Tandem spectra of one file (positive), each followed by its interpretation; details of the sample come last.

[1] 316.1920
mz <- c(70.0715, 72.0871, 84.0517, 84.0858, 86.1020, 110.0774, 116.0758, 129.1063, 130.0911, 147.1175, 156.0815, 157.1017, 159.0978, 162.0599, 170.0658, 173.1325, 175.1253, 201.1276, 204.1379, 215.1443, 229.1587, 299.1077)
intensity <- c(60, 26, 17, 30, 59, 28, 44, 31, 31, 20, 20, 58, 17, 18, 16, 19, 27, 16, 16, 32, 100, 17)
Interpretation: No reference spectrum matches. Formula: undetermined. RT = 167 s

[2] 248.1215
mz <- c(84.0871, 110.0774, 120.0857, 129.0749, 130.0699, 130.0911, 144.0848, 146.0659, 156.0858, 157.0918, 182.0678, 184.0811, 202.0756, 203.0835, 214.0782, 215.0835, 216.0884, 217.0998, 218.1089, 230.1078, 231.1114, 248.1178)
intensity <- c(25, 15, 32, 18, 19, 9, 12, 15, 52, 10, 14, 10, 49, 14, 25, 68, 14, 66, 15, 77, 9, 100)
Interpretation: Reads as metal adduct ion. (p = 0.51). RT = 163 s

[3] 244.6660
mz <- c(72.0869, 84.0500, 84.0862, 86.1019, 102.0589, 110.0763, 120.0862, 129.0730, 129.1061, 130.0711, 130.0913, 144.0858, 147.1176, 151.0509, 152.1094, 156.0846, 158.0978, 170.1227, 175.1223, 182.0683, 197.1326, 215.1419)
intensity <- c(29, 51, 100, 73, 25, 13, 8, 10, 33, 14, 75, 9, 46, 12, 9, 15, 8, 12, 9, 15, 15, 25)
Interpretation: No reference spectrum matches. Formula: undetermined. RT = 158 s

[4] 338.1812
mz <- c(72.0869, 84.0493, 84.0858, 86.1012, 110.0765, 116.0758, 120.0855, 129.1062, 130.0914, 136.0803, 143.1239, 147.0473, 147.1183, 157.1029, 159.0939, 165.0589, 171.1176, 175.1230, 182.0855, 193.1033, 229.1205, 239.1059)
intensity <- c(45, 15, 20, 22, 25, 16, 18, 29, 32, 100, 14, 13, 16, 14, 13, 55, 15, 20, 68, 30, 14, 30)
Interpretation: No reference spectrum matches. Formula: undetermined. By mass alone: 157.1029 C12H13+, 147.1183 C11H15+. RT = 165 s

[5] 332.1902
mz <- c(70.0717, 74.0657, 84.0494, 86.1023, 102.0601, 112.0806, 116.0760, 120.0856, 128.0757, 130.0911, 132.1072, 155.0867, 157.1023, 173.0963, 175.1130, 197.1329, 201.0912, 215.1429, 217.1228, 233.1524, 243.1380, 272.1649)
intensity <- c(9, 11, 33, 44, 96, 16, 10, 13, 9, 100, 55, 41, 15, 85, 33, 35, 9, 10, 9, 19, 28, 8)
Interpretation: Best ion formula, uncertain: C19H26NO4+. A better scan would help confirm this. Some main peaks are unassigned, so the spectrum may be mixed. RT = 160 s

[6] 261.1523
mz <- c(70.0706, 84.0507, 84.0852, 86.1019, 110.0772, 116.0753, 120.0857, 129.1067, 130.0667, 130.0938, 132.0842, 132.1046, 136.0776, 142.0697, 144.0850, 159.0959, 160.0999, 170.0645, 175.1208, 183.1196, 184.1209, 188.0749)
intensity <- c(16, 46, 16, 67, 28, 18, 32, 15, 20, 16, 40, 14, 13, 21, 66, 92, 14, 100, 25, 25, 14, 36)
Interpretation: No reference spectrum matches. Formula: undetermined. RT = 157 s

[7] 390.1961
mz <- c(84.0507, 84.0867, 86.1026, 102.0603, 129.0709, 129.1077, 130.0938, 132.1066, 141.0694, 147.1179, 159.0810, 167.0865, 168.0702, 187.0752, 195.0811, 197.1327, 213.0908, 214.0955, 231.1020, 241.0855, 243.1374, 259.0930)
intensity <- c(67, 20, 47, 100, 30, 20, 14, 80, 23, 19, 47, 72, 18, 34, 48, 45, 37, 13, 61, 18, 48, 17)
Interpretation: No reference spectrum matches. Formula: undetermined. By mass alone: 147.1179 C11H15+, 129.0709 C10H9+. RT = 165 s

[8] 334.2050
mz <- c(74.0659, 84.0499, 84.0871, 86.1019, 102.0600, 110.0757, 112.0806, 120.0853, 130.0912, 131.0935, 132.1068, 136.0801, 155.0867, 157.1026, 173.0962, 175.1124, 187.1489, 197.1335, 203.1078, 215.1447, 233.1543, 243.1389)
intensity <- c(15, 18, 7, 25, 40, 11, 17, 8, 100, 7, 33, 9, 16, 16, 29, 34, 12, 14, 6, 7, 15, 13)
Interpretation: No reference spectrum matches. Formula: undetermined. By mass alone: 157.1026 C12H13+, 155.0867 C12H11+. RT = 162 s

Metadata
Organism or sample type: Mus musculus
MS platform: impact
Extract: 50% methanol
Health: Chagas disease (infected)
Method: LC-MS C18 positive ESI, maXis Impact
Time: day 7 post-infection
Treatment: Trypanosoma cruzi infection (CL+Luc)
Latitude and longitude as deposited: 32.84 N, 117.26 W
Material: feces
Infection phase: post
Tags: Chagas, fecal, Trypanosoma cruzi
